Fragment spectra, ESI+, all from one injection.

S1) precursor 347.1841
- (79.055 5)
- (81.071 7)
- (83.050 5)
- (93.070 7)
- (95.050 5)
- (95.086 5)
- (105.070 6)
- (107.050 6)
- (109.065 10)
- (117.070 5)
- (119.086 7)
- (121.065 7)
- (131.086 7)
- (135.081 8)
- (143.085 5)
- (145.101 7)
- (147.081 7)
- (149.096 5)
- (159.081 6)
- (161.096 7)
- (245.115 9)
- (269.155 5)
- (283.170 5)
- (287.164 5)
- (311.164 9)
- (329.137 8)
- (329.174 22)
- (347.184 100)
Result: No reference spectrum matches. No confident formula. Neutral losses: H2O to 329.174, 2 H2O to 311.164, C2H4O2 to 287.164, CH2O2 + H2O to 283.170. Fragments with one fitting formula: 161.096 C11H13O+, 149.096 C10H13O+, 145.101 C11H13+, 143.085 C11H11+, 135.081 C9H11O+, 131.086 C10H11+, 121.065 C8H9O+, 119.086 C9H11+, 117.070 C9H9+, 109.065 C7H9O+, 107.050 C7H7O+, 105.070 C8H9+, 95.086 C7H11+, 93.070 C7H9+. Elutes at 365 s.

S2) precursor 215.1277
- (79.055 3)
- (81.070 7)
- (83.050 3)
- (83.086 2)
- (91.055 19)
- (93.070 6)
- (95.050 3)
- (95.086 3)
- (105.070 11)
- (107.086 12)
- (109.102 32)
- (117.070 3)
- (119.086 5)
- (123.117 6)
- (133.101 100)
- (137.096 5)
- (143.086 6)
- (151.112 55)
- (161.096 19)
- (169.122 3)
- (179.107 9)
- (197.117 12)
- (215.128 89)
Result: Tentatively the lipid FA 11:2;O2 (C11H18O4, [M+H]+). (p = 0.61). Elutes at 357 s.
Assigned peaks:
  215.128 = precursor
  197.117 = C11H17O3+ (loss of H2O)
  179.107 = C11H15O2+ (loss of 2 H2O)
  161.096 = C11H13O+ (loss of 3 H2O)
  151.112 = C10H15O+ (loss of CH2O2 + H2O)
  143.086 = C11H11+ (loss of H8O4)
  137.096 = C9H13O+ (loss of C2H6O3)
  133.101 = C10H13+ (loss of CH6O4)
  123.117 = C9H15+ (loss of C2H4O4)
  119.086 = C9H11+ (loss of C2H8O4)
  109.102 = C8H13+ (loss of C3H6O4)
  107.086 = C8H11+ (loss of C3H8O4)
  105.070 = C8H9+ (loss of C3H10O4)
  93.070 = C7H9+ (loss of C4H10O4)
  91.055 = C7H7+ (loss of C4H12O4)
  81.070 = C6H9+ (loss of C5H10O4)

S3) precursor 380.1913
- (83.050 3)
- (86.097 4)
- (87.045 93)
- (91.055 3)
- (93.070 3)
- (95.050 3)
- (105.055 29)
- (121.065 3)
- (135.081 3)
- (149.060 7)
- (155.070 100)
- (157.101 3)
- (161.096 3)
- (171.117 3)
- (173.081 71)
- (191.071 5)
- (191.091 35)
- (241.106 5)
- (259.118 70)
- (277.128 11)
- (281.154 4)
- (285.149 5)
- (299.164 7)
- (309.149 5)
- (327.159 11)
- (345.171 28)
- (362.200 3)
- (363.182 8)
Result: Tentatively CC(O)CC(=O)OC(C)CC(=O)OC(C)CC(=O)OC(C)CC(=O)O (C16H26O9, [M+NH4]+). Class: Carboxylic acids and derivatives. (p = 0.70). Elutes at 374 s.
Chance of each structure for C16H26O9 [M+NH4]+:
  CC(O)CC(=O)OC(C)CC(=O)OC(C)CC(=O)OC(C)CC(=O)O: 70%
  something else: 30%
Assigned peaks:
  277.128 = C12H21O7+ (loss of C4H9NO2)
  259.118 = C12H19O6+ (loss of C4H11NO3)
  191.091 = C8H15O5+ (loss of C8H15NO4)
  191.071 = C11H11O3+ (loss of C5H19NO6)
  173.081 = C8H13O4+
  155.070 = C8H11O3+
  149.060 = C9H9O2+
  105.055 = C4H9O3+
  87.045 = C4H7O2+

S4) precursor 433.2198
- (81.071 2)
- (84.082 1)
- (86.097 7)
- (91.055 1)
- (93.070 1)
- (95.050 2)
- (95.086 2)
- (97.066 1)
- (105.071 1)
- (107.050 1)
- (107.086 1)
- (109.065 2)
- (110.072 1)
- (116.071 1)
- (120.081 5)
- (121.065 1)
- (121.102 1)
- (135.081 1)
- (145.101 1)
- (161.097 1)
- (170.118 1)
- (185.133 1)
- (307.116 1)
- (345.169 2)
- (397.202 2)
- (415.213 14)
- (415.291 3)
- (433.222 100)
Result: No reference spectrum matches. No confident formula. Fragments with one fitting formula: 145.101 C11H13+, 135.081 C9H11O+, 121.102 C9H13+, 121.065 C8H9O+, 120.081 C8H10N+, 110.072 C5H8N3+, 95.086 C7H11+, 93.070 C7H9+. Often a marker: 120.081 (phenylalanine immonium); isomers are possible. Elutes at 342 s.

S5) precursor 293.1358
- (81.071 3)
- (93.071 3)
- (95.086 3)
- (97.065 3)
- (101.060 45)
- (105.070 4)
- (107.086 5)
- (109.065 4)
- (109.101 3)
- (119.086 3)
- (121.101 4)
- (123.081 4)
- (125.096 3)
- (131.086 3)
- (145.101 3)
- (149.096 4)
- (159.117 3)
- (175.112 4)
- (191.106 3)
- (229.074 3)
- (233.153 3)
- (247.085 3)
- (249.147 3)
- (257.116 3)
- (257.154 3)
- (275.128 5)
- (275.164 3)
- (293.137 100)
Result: C14H22NaO5+; most likely C14H22O5 as [M+Na]+. No structure assigned. This scan alone may not settle the call. (p = 0.87). Elutes at 367 s.
Assigned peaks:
  293.137 = precursor
  249.147 = C13H22NaO3+ (loss of CO2)
  191.106 = C12H15O2+ (loss of C2H7NaO3)
  175.112 = C12H15O+ (loss of C2H7NaO4)
  159.117 = C12H15+ (loss of C2H7NaO5)
  149.096 = C10H13O+ (loss of C4H9NaO4)
  145.101 = C11H13+ (loss of C3H9NaO5)
  131.086 = C10H11+ (loss of C4H11NaO5)
  125.096 = C8H13O+ (loss of C6H9NaO4)
  123.081 = C8H11O+ (loss of C6H11NaO4)
  121.101 = C9H13+ (loss of C5H9NaO5)
  119.086 = C9H11+ (loss of C5H11NaO5)
  109.101 = C8H13+ (loss of C6H9NaO5)
  109.065 = C7H9O+ (loss of C7H13NaO4)
  107.086 = C8H11+ (loss of C6H11NaO5)
  105.070 = C8H9+ (loss of C6H13NaO5)
  101.060 = C5H9O2+ (loss of C9H13NaO3)
  97.065 = C6H9O+ (loss of C8H13NaO4)
  95.086 = C7H11+ (loss of C7H11NaO5)
  93.071 = C7H9+
  81.071 = C6H9+

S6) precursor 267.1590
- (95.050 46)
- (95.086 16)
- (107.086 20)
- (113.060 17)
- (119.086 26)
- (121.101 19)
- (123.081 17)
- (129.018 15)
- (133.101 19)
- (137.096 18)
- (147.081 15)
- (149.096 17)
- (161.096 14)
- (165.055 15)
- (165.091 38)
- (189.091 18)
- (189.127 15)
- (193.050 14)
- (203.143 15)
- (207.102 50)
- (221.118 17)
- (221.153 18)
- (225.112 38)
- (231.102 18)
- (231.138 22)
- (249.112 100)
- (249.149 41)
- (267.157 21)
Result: The ion is C15H23O4+. (p = 0.99). Elutes at 349 s.
Assigned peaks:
  267.157 = precursor
  249.149 = C15H21O3+ (loss of H2O)
  231.138 = C15H19O2+ (loss of 2 H2O)
  225.112 = C12H17O4+ (loss of C3H6)
  221.153 = C14H21O2+ (loss of CH2O2)
  221.118 = C13H17O3+ (loss of C2H6O)
  207.102 = C12H15O3+ (loss of C3H8O)
  203.143 = C14H19O+ (loss of CH2O2 + H2O)
  189.127 = C13H17O+ (loss of C2H6O3)
  189.091 = C12H13O2+ (loss of C3H10O2)
  165.091 = C10H13O2+ (loss of C5H10O2)
  165.055 = C9H9O3+ (loss of C6H14O)
  161.096 = C11H13O+ (loss of C4H10O3)
  149.096 = C10H13O+ (loss of C5H10O3)
  147.081 = C10H11O+ (loss of C5H12O3)
  137.096 = C9H13O+ (loss of C6H10O3)
  133.101 = C10H13+ (loss of C5H10O4)
  129.018 = C5H5O4+ (loss of C10H18)
  123.081 = C8H11O+ (loss of C7H12O3)
  121.101 = C9H13+ (loss of C6H10O4)
  119.086 = C9H11+ (loss of C6H12O4)
  113.060 = C6H9O2+ (loss of C9H14O2)
  107.086 = C8H11+ (loss of C7H12O4)
  95.086 = C7H11+ (loss of C8H12O4)
  95.050 = C6H7O+ (loss of C9H16O3)

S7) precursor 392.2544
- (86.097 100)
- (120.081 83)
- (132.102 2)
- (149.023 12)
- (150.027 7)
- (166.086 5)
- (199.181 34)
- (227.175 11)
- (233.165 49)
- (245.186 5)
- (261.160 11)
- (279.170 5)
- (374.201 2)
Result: [M+H]+ of C21H33N3O4; a weak lead is Leu-Phe-Ile, CCC(C)C(NC(=O)C(Cc1ccccc1)NC(=O)C(N)CC(C)C)C(=O)O or something close to it. (p = 0.53). Elutes at 334 s.
Chance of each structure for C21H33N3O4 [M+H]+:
  Ile-Phe-Ile, CCC(C)C(N)C(=O)NC(Cc1ccccc1)C(=O)NC(C(=O)O)C(C)CC: 9%
  Leu-Phe-Ile, CCC(C)C(NC(=O)C(Cc1ccccc1)NC(=O)C(N)CC(C)C)C(=O)O: 7%
  Leu-Phe-Leu, CC(C)CC(N)C(=O)NC(Cc1ccccc1)C(=O)NC(CC(C)C)C(=O)O: 5%
  Ile-Phe-Leu, CCC(C)C(N)C(=O)NC(Cc1ccccc1)C(=O)NC(CC(C)C)C(=O)O: 3%
  something else: 76%
Assigned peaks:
  279.170 = C15H23N2O3+ (loss of C6H11NO)
  261.160 = C15H21N2O2+ (loss of C6H13NO2)
  245.186 = C12H25N2O3+ (loss of C9H9NO)
  233.165 = C14H21N2O+ (loss of C7H13NO3)
  227.175 = C12H23N2O2+ (loss of C9H11NO2)
  199.181 = C11H23N2O+ (loss of C10H11NO3)
  166.086 = C9H12NO2+
  149.023 = C8H5O3+
  120.081 = C8H10N+
  86.097 = C5H12N+

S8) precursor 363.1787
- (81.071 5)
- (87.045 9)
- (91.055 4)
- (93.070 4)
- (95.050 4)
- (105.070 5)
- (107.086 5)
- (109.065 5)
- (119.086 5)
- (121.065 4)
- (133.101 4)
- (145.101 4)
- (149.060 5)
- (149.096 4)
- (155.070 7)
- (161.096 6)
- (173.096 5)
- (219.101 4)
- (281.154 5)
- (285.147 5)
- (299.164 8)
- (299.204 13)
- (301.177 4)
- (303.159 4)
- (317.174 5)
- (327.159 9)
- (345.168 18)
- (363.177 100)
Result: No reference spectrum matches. No confident formula. Neutral losses: H2O to 345.168, 2 H2O to 327.159, CH2O2 to 317.174, CH2O2 + H2O to 299.164. Fragments with one fitting formula: 161.096 C11H13O+, 155.070 C8H11O3+, 149.096 C10H13O+, 145.101 C11H13+, 133.101 C10H13+, 121.065 C8H9O+, 119.086 C9H11+, 109.065 C7H9O+, 107.086 C8H11+, 105.070 C8H9+, 95.050 C6H7O+, 91.055 C7H7+, 87.045 C4H7O2+. Often a marker: 91.055 (benzyl or tropylium); isomers are possible. Elutes at 374 s.

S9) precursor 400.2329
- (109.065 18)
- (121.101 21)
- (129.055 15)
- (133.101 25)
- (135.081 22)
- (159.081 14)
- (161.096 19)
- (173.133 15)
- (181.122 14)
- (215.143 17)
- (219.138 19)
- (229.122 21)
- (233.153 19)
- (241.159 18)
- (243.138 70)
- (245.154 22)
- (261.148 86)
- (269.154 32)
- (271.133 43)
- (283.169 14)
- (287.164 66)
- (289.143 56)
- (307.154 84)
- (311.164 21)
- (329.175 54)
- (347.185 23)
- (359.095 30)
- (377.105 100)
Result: C20H34NO7+; most likely C20H30O7 as [M+NH4]+. No structure assigned. (p = 0.94). Elutes at 358 s.
Assigned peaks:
  347.185 = C20H27O5+ (loss of 2 H2O + NH3)
  329.175 = C20H25O4+ (loss of H9NO3)
  311.164 = C20H23O3+ (loss of H11NO4)
  307.154 = C17H23O5+ (loss of C3H11NO2)
  289.143 = C17H21O4+ (loss of C3H13NO3)
  287.164 = C18H23O3+ (loss of C2H11NO4)
  283.169 = C19H23O2+ (loss of CH11NO5)
  271.133 = C17H19O3+ (loss of C3H15NO4)
  269.154 = C18H21O2+ (loss of C2H13NO5)
  241.159 = C17H21O+ (loss of C3H13NO6)
  233.153 = C15H21O2+ (loss of C5H13NO5)
  219.138 = C14H19O2+ (loss of C6H15NO5)
  215.143 = C15H19O+ (loss of C5H15NO6)
  181.122 = C11H17O2+
  173.133 = C13H17+
  161.096 = C11H13O+
  159.081 = C11H11O+
  135.081 = C9H11O+
  133.101 = C10H13+
  129.055 = C6H9O3+
  121.101 = C9H13+
  109.065 = C7H9O+

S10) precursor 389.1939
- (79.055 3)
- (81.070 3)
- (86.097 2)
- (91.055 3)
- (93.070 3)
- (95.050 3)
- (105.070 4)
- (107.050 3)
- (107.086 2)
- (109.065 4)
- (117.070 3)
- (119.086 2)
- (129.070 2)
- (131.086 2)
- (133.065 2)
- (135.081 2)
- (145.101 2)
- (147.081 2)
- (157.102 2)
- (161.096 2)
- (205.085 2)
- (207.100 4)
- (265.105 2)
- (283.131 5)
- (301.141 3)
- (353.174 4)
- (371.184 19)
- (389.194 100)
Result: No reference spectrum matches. No confident formula. Neutral losses: H2O to 371.184, 2 H2O to 353.174. Fragments with one fitting formula: 157.102 C12H13+, 145.101 C11H13+, 135.081 C9H11O+, 131.086 C10H11+, 129.070 C10H9+, 119.086 C9H11+, 117.070 C9H9+, 109.065 C7H9O+, 107.086 C8H11+, 107.050 C7H7O+, 105.070 C8H9+, 93.070 C7H9+, 91.055 C7H7+. Often a marker: 91.055 (benzyl or tropylium); isomers are possible. Elutes at 373 s.

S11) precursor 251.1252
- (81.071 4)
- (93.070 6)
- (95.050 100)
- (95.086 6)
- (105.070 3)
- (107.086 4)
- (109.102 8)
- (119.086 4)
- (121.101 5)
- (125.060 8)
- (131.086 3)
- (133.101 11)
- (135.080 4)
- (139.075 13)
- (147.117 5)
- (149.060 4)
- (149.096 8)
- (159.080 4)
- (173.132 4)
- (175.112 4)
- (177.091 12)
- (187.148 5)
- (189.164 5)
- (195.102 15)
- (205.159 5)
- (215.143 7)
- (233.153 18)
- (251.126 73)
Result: C12H20NaO4+; most likely C12H20O4 as [M+Na]+. No structure assigned. This scan alone may not settle the call. (p = 0.84). Elutes at 343 s.
Assigned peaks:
  251.126 = precursor
  195.102 = C11H15O3+ (loss of CH5NaO)
  177.091 = C11H13O2+ (loss of CH7NaO2)
  149.096 = C10H13O+ (loss of C2H7NaO3)
  147.117 = C11H15+ (loss of CH5NaO4)
  139.075 = C8H11O2+ (loss of C4H9NaO2)
  133.101 = C10H13+ (loss of C2H7NaO4)
  125.060 = C7H9O2+ (loss of C5H11NaO2)
  121.101 = C9H13+ (loss of C3H7NaO4)
  119.086 = C9H11+ (loss of C3H9NaO4)
  109.102 = C8H13+ (loss of C4H7NaO4)
  107.086 = C8H11+ (loss of C4H9NaO4)
  95.086 = C7H11+ (loss of C5H9NaO4)
  95.050 = C6H7O+ (loss of C6H13NaO3)
  93.070 = C7H9+ (loss of C5H11NaO4)
  81.071 = C6H9+ (loss of C6H11NaO4)

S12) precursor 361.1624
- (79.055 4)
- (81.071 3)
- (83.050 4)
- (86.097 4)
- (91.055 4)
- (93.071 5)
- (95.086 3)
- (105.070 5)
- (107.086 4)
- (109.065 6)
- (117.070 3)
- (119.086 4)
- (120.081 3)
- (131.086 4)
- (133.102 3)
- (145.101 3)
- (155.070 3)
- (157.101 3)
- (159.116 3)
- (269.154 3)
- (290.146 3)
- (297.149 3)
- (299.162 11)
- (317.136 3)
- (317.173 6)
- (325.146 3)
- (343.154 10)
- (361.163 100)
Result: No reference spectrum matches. No confident formula. Neutral losses: H2O to 343.154, CO2 to 317.173. Fragments with one fitting formula: 157.101 C12H13+, 155.070 C8H11O3+, 145.101 C11H13+, 133.102 C10H13+, 131.086 C10H11+, 120.081 C8H10N+, 119.086 C9H11+, 117.070 C9H9+, 109.065 C7H9O+, 107.086 C8H11+, 105.070 C8H9+, 95.086 C7H11+. Often a marker: 120.081 (phenylalanine immonium); isomers are possible. Elutes at 351 s.

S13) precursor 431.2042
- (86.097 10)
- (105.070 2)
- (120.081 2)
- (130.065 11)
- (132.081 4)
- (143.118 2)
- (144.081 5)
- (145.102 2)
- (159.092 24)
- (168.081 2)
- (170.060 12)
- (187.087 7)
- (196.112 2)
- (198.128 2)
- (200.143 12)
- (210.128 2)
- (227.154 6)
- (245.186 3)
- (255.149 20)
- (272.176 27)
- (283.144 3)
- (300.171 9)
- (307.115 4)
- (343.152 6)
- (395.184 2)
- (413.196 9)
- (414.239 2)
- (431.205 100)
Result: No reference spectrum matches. Formula candidates: C20H27N6O5+, score 0.20. Fragments with one fitting formula: 159.092 C10H11N2+, 144.081 C10H10N+, 143.118 C7H15N2O+, 132.081 C9H10N+, 130.065 C9H8N+, 105.070 C8H9+. Often a marker: 159.092 (tryptophan immonium), 130.065 (indole methylene); isomers are possible. Elutes at 363 s.

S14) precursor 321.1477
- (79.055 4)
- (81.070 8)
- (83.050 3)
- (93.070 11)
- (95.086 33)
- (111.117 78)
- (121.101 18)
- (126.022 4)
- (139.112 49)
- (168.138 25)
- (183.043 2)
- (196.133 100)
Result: Tentative composition C13H25N2O5S+. Class: Carboxylic acids and derivatives. (p = 0.70). Elutes at 359 s.
Chance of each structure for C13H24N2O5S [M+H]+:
  CCCCCCC=CC(=O)NCC(=O)NCCS(=O)(=O)O (in silico): 14%
  something else: 86%
Assigned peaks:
  196.133 = C11H18NO2+ (loss of C2H7NO3S)
  168.138 = C10H18NO+ (loss of C3H7NO4S)
  139.112 = C9H15O+ (loss of C4H10N2O4S)
  126.022 = C2H8NO3S+ (loss of C11H17NO2)
  121.101 = C9H13+
  111.117 = C8H15+
  95.086 = C7H11+
  93.070 = C7H9+
  81.070 = C6H9+
  79.055 = C6H7+

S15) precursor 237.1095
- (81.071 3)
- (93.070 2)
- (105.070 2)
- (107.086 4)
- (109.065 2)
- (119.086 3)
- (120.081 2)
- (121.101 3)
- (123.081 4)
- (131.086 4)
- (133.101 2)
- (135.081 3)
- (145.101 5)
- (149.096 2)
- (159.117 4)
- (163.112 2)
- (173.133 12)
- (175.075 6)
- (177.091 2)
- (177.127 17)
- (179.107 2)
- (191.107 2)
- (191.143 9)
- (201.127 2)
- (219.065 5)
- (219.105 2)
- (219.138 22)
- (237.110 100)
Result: Tentative composition C11H18NaO4+. Elutes at 358 s.

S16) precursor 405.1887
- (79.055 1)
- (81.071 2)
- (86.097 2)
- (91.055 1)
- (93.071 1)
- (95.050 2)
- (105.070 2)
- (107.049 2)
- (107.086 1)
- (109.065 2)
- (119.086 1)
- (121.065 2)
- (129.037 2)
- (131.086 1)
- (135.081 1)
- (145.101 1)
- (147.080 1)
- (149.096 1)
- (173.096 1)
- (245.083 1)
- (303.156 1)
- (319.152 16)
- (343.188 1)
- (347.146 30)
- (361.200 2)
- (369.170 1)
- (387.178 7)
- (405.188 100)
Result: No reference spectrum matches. Formula candidates: C20H30NaO7+, score 0.53; C15H34O10P+, score 0.09. If right, neutral C20H30O7, [M+Na]+. Assuming C20H30NaO7+: fragment formulas: 387.178 C20H28NaO6+, 361.200 C19H30NaO5+, 347.146 C17H24NaO6+, 343.188 C19H28NaO4+, 319.152 C16H24NaO5+, 303.156 C16H24NaO4+, 145.101 C11H13+, 131.086 C10H11+, 121.065 C8H9O+, 119.086 C9H11+, 109.065 C7H9O+, 107.049 C7H7O+, 105.070 C8H9+, 95.050 C6H7O+, 93.071 C7H9+, 91.055 C7H7+, 81.071 C6H9+. Neutral losses: H2O to 387.178. Elutes at 358 s.

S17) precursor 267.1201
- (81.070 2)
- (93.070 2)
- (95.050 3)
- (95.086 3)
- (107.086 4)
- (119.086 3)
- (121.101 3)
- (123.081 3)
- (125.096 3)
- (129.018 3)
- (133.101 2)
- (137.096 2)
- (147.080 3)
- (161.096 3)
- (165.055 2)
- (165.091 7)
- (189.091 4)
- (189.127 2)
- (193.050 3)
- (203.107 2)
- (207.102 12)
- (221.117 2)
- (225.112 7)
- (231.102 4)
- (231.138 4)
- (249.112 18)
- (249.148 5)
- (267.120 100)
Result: The ion is C12H20NaO5+. Another ion of the same compound would help confirm this. (p = 0.98). Elutes at 343 s.
Assigned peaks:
  267.120 = precursor
  225.112 = C12H17O4+ (loss of H3NaO)
  207.102 = C12H15O3+ (loss of H5NaO2)
  189.091 = C12H13O2+ (loss of H7NaO3)
  165.091 = C10H13O2+ (loss of C2H7NaO3)
  165.055 = C9H9O3+ (loss of C3H11NaO2)
  161.096 = C11H13O+ (loss of CH7NaO4)
  147.080 = C10H11O+ (loss of C2H9NaO4)
  137.096 = C9H13O+ (loss of C3H7NaO4)
  133.101 = C10H13+ (loss of C2H7NaO5)
  129.018 = C5H5O4+ (loss of C7H15NaO)
  125.096 = C8H13O+ (loss of C4H7NaO4)
  123.081 = C8H11O+ (loss of C4H9NaO4)
  121.101 = C9H13+ (loss of C3H7NaO5)
  119.086 = C9H11+ (loss of C3H9NaO5)
  107.086 = C8H11+ (loss of C4H9NaO5)
  95.086 = C7H11+ (loss of C5H9NaO5)
  95.050 = C6H7O+ (loss of C6H13NaO4)
  93.070 = C7H9+ (loss of C5H11NaO5)
  81.070 = C6H9+ (loss of C6H11NaO5)

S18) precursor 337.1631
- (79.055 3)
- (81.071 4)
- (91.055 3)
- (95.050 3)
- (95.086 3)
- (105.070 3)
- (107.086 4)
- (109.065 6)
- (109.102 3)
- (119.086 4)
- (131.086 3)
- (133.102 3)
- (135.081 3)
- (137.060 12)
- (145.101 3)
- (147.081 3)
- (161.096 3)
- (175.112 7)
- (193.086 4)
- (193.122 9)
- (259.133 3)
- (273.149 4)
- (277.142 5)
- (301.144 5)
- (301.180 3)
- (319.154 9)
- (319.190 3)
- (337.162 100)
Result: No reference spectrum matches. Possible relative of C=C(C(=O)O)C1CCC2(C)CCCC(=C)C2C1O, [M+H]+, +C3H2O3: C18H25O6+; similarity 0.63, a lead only. Formula candidates: C17H22N4NaO2+, score 0.12. Neutral losses: H2O to 319.154, C2H4O2 to 277.142, C6H10O5 to 175.112. Fragments with one fitting formula: 145.101 C11H13+, 137.060 C8H9O2+, 135.081 C9H11O+, 133.102 C10H13+, 131.086 C10H11+, 119.086 C9H11+, 109.102 C8H13+, 109.065 C7H9O+, 107.086 C8H11+, 105.070 C8H9+, 95.086 C7H11+, 95.050 C6H7O+, 91.055 C7H7+. Often a marker: 91.055 (benzyl or tropylium); isomers are possible. Elutes at 373 s.

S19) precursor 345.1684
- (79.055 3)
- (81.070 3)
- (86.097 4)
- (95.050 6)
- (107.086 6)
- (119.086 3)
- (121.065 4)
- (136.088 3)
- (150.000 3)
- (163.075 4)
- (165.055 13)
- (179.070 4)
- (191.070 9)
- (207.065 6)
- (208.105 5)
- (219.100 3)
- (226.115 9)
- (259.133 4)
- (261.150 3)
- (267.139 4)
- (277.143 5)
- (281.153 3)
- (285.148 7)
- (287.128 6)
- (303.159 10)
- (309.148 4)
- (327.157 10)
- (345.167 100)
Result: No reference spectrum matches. No confident formula. Neutral losses: H2O to 327.157, 2 H2O to 309.148, C2H2O to 303.159, C2H4O2 to 285.148. Fragments with one fitting formula: 121.065 C8H9O+, 119.086 C9H11+, 107.086 C8H11+, 95.050 C6H7O+, 81.070 C6H9+. Elutes at 351 s.

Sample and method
Study organism: Lingulodinium
Acquired on: Q Exactive
Study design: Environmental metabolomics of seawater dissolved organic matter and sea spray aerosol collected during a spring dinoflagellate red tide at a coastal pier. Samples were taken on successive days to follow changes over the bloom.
Sample metadata: material: seawater dissolved organic matter (PPL extracted); setting: coastal pier, red tide bloom; method: positive mode
Study: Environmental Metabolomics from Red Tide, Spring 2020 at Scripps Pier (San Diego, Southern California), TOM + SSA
